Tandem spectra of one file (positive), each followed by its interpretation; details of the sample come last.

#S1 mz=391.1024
+++ (above 50% of base peak): m/z 149.0235 [C8H5O3+],259.0604 [C14H11O5+]
++ (10-50%): m/z 71.0857 [C5H11+],167.0340 [C8H7O4+],57.0702 [C4H9+]
+ (below 10%): m/z 260.0640,85.0285 [C4H5O2+],109.1013 [C8H13+],345.1712,86.0965,120.0809,121.1013,95.0857 [C7H11+],373.1623,81.0699 [C6H9+],123.1168,216.1024,177.0888,145.1012,244.0962,202.1085,143.0945
Best ion formula, uncertain: C19H19O9+. Elutes at 228 s.

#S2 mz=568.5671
+++ (above 50% of base peak): m/z 550.5566 [C36H72NO2+ loss of H2O],284.2950 [C18H38NO+]
++ (10-50%): m/z 528.1919,266.2845 [C18H36N+],60.0447 [C2H6NO+],551.5598,95.0856 [C7H11+],81.0700 [C6H9+],201.1642 [C15H21+],202.1673,69.0700 [C5H9+],57.0702 [C4H9+],302.3054 [C18H40NO2+]
+ (below 10%): m/z 67.0544 [C5H7+],109.1013 [C8H13+],438.2852,83.0856 [C6H11+],285.2988,200.1283,127.0391,97.1013 [C7H13+],123.1169 [C9H15+]
Likely the lipid Cer 36:0;O2 (C36H73NO3, [M+H]+). Elutes at 543 s.

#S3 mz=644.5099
+++ (above 50% of base peak): m/z 213.0761 [C10H13O5+]
++ (10-50%): m/z 195.0658 [C10H11O4+],231.0866 [C10H15O6+]
+ (below 10%): m/z 177.0542 [C10H9O3+],149.0601 [C9H9O2+],211.0607 [C10H11O5+],167.0705 [C9H11O3+],71.0858 [C5H11+],185.0812 [C9H13O4+],139.0755 [C8H11O2+],644.5108 [C36H70NO8+ (precursor)],343.2107 [C18H31O6+],214.0794,212.0636,57.0702 [C4H9+],121.0650 [C8H9O+],491.3832,193.0496,123.0805,194.0528
Ion C36H70NO8+, likely [M+NH4]+ of C36H66O8; structure open. Elutes at 616 s.

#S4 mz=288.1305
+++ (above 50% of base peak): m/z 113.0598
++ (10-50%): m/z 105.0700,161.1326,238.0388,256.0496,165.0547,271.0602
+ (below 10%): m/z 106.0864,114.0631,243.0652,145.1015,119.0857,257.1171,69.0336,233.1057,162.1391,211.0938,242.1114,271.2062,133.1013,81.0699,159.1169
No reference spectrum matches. Formula: undetermined. By mass alone: 133.1013 C10H13+, 119.0857 C9H11+, 113.0598 C6H9O2+, 106.0864 C4H12NO2+, 105.0700 C8H9+, 81.0699 C6H9+, 69.0336 C4H5O+. Elutes at 356 s.

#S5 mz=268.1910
+++ (above 50% of base peak): m/z 136.0620,70.0653 [C4H8N+],268.1915 [C15H26NO3+ (precursor)]
++ (10-50%): m/z 245.0473,95.0857 [C7H11+],81.0699 [C6H9+],57.0703 [C4H9+],142.0868 [C7H12NO2+],86.0601 [C4H8NO+],83.0855 [C6H11+],109.1012 [C8H13+],67.0545 [C5H7+],209.1177 [C12H17O3+ loss of C3H9N],71.0856 [C5H11+],107.0857 [C8H11+],69.0701 [C5H9+],251.2009,205.0816,93.0700 [C7H9+],119.0856 [C9H11+],121.1013,99.0805 [C6H11O+]
Composition C15H26NO3+; not identified further. Elutes at 116 s.

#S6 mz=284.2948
+++ (above 50% of base peak): m/z 284.2950 [C18H38NO+ (precursor)]
+ (below 10%): m/z 161.0961,69.0700 [C5H9+],57.0702 [C4H9+],95.0856 [C7H11+],71.0856 [C5H11+],88.0758 [C4H10NO+],81.0700 [C6H9+],119.0856,135.1168 [C10H15+],175.1481,97.1013 [C7H13+],121.1013,83.0856 [C6H11+],102.0914 [C5H12NO+],107.0855 [C8H11+],109.1013 [C8H13+],133.1013,97.0650 [C6H9O+],105.0699,93.0700 [C7H9+],149.1326 [C11H17+]
Best ion formula, uncertain: C18H38NO+. Elutes at 524 s.

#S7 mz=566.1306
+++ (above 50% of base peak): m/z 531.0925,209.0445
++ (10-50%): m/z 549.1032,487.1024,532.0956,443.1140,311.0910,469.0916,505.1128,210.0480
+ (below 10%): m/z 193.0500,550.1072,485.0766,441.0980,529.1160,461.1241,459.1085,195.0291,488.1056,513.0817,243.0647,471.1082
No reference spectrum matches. Tentative formulas, best first: C26H26ClN3NaO8+ (88% of fragment height). Precursor loses NH3 to 549.1032, H2O + NH3 to 531.0925. Elutes at 300 s.

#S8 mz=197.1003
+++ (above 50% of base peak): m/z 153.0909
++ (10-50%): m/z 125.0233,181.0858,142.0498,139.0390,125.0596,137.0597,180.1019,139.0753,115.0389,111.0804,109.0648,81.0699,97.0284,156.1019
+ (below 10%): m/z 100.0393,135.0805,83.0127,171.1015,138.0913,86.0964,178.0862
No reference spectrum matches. Formula: undetermined. By mass alone: 135.0805 C9H11O+, 111.0804 C7H11O+, 109.0648 C7H9O+, 100.0393 C4H6NO2+, 81.0699 C6H9+. Elutes at 102 s.

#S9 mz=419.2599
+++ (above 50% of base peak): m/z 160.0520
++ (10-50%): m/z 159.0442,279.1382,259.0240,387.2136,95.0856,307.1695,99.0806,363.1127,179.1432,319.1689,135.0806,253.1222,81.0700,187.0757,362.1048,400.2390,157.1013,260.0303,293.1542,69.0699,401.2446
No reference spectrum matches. Formula: undetermined. By mass alone: 157.1013 C12H13+, 135.0806 C9H11O+, 99.0806 C6H11O+, 95.0856 C7H11+, 81.0700 C6H9+, 69.0699 C5H9+. Elutes at 372 s.

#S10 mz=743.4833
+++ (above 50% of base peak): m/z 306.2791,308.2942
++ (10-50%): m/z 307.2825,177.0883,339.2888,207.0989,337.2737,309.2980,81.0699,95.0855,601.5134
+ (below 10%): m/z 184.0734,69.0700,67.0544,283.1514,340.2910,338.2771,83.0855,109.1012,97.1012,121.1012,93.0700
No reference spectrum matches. Formula: undetermined. By mass alone: 109.1012 C8H13+, 95.0855 C7H11+, 83.0855 C6H11+, 81.0699 C6H9+, 69.0700 C5H9+, 67.0544 C5H7+. Elutes at 525 s.

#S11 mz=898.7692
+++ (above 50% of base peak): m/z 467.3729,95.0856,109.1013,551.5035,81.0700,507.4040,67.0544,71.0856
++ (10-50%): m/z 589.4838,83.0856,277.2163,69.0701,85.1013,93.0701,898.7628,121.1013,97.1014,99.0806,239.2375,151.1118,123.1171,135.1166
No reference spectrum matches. Formula: undetermined. By mass alone: 151.1118 C10H15O+, 135.1166 C10H15+, 123.1171 C9H15+, 109.1013 C8H13+, 99.0806 C6H11O+, 97.1014 C7H13+, 95.0856 C7H11+, 93.0701 C7H9+, 85.1013 C6H13+, 83.0856 C6H11+, 81.0700 C6H9+, 71.0856 C5H11+, 69.0701 C5H9+, 67.0544 C5H7+. Elutes at 709 s.

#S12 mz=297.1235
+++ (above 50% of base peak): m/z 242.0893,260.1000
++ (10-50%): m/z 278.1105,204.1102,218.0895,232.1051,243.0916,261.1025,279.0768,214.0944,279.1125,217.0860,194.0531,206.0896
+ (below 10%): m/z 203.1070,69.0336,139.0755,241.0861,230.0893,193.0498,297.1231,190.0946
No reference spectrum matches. Formula: undetermined. By mass alone: 69.0336 C4H5O+. Elutes at 223 s.

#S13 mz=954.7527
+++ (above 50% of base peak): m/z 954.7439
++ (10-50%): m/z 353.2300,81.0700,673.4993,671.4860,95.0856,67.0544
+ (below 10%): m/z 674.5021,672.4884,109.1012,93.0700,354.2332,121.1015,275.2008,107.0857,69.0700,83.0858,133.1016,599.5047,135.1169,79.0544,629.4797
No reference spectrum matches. Formula: undetermined. By mass alone: 135.1169 C10H15+, 133.1016 C10H13+, 109.1012 C8H13+, 107.0857 C8H11+, 95.0856 C7H11+, 93.0700 C7H9+, 83.0858 C6H11+, 81.0700 C6H9+, 79.0544 C6H7+, 69.0700 C5H9+, 67.0544 C5H7+. Elutes at 654 s.

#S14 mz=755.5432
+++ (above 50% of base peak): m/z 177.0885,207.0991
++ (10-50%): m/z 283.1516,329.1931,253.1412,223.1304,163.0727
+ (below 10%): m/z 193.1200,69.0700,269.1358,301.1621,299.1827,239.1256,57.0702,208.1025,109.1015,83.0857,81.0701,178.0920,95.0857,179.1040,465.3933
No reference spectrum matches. Tentative formulas, best first: C44H76NaO8+ (94% of fragment height). By mass alone: 69.0700 C5H9+. Elutes at 668 s.

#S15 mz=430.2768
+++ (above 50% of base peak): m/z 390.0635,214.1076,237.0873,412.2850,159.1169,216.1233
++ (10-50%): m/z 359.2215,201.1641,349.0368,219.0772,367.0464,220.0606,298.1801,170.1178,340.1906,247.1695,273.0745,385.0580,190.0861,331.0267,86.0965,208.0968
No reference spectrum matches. Formula: undetermined. By mass alone: 170.1178 C9H16NO2+, 159.1169 C12H15+, 86.0965 C5H12N+. Elutes at 222 s.

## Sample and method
Species: Alternaria
Acquired on: Q Exactive
Time: 3 weeks
Extract: ethyl acetate
Material: fungal culture extract
Method: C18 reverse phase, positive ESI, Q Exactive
Title: Chemical and Genetic Fungal Diversity
Keywords: LCMS, ALTERNARIA
Accession: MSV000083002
